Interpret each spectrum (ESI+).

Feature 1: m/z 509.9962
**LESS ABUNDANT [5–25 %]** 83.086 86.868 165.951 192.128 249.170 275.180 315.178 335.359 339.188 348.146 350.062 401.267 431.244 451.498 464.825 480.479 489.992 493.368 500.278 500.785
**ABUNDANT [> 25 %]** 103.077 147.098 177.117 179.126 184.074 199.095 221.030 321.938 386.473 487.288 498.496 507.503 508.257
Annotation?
Precursor loses HF to 489.992. Fragments with one fitting formula: 103.077 C5H11O2+, 83.086 C6H11+. No formula scored well. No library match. Eluted at 5.0 min.

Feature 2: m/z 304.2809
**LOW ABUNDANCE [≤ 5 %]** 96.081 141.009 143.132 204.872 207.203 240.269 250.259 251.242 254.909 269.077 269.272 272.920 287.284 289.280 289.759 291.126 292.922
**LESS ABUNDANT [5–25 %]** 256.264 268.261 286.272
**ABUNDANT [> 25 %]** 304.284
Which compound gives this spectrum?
Ion formula probably C17H38NO3+. This scan alone may not settle the call. Eluted at 5.0 min.
Peak assignments: 304.284 = precursor; 286.272 = C17H36NO2+ (H2O lost); 268.261 = C17H34NO+ (2 H2O lost); 256.264 = C16H34NO+ (CH4O2 lost); 240.269 = C16H34N+ (CH2O2 + H2O lost); 96.081 = C6H10N+

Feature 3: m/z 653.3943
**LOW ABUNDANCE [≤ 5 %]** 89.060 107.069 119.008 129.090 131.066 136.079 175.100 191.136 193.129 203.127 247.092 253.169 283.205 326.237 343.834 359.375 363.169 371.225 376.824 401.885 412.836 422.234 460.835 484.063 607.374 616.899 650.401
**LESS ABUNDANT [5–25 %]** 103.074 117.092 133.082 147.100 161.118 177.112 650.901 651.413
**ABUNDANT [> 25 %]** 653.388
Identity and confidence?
Fragments with one fitting formula: 107.069 C4H11O3+, 89.060 C4H9O2+. Often a marker: 89.060 (polyethylene glycol unit); isomers are possible. No formula scored well. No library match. Eluted at 4.7 min.

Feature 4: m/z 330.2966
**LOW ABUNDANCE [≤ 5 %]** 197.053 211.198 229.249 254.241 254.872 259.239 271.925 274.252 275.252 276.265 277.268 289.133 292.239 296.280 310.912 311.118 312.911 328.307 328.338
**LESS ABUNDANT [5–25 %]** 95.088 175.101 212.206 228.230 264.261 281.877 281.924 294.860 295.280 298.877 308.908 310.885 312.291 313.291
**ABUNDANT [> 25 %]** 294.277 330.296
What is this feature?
Ion formula probably C19H40NO3+. This scan alone may not settle the call. Eluted at 5.1 min.
Peak assignments: 312.291 = C19H38NO2+ (H2O lost); 294.277 = C19H36NO+ (2 H2O lost); 228.230 = C14H30NO+

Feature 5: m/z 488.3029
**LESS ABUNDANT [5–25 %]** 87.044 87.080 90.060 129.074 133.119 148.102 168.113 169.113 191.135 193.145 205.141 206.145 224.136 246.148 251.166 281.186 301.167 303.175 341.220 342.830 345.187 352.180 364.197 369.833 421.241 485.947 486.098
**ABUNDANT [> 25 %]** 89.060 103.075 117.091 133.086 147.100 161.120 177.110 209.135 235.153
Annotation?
Ion formula probably C21H46NO11+. The call may need more than this one scan. Eluted at 4.6 min.
Peak assignments: 421.241 = C20H37O9+ (CH9NO2 lost); 251.166 = C15H23O3+; 246.148 = C15H20NO2+; 235.153 = C11H23O5+; 209.135 = C16H17+; 205.141 = C10H21O4+; 193.145 = C9H21O4+; 147.100 = C7H15O3+; 133.086 = C6H13O3+; 117.091 = C6H13O2+; 103.075 = C5H11O2+; 89.060 = C4H9O2+; 87.080 = C5H11O+; 87.044 = C4H7O2+

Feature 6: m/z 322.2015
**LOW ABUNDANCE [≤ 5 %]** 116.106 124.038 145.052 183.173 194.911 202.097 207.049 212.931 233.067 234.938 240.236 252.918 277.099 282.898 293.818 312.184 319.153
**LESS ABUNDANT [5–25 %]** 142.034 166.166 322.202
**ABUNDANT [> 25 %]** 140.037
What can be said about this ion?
Likely formula C15H31NO4S ([M+H]+, ion C15H32NO4S+). Class: Fatty Acyls. This scan alone may not settle the call. Eluted at 4.9 min.
Peak assignments: 322.202 = precursor; 140.037 = C3H10NO3S+; 124.038 = C6H6NO2+
Candidates for C15H31NO4S [M+H]+, with the chance of each: 2-[dodecanoyl(methyl)amino]ethanesulfonic acid, CCCCCCCCCCCC(=O)N(C)CCS(=O)(=O)O, p=0.46; none of these, p=0.54

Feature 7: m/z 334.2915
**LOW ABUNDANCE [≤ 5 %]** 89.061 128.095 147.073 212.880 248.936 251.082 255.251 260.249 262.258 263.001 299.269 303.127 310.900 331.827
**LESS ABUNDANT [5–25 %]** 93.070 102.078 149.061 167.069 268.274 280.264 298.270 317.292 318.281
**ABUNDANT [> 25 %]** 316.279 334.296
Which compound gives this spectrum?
Ion formula probably C18H40NO4+. This scan alone may not settle the call. Eluted at 4.8 min.

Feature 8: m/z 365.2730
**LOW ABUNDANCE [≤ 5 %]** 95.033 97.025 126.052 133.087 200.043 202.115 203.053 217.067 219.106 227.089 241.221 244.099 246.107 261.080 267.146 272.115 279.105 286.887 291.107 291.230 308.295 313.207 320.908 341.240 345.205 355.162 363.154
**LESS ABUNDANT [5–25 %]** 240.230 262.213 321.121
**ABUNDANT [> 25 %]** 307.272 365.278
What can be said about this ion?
[M+Na]+ of C19H38N2O3: Lauramidopropyl betaine, CCCCCCCCCCCC(=O)NCCC[N+](C)(C)CC(=O)[O-], or an isomer much like it. This scan alone may not settle the call. Eluted at 4.6 min.
Peak assignments: 365.278 = precursor; 262.213 = C15H29NNaO+; 240.230 = C15H30NO+; 126.052 = C4H9NNaO2+; 97.025 = C3H6NaO2+
Candidates for C19H38N2O3 [M+Na]+, with the chance of each: Lauramidopropyl betaine, CCCCCCCCCCCC(=O)NCCC[N+](C)(C)CC(=O)[O-], p=0.92; none of these, p=0.08

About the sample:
Organism or sample type: Homo sapiens
MS platform: maXis
Study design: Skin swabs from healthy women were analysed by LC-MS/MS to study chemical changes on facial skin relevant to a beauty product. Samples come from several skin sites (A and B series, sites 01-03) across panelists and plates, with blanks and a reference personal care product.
Method: C18 reverse phase, ESI positive, maXis
Clinical group: healthy
Material: facial skin swab
Extract: ethanol-water 1:1
Data set: Shiseido skin samples
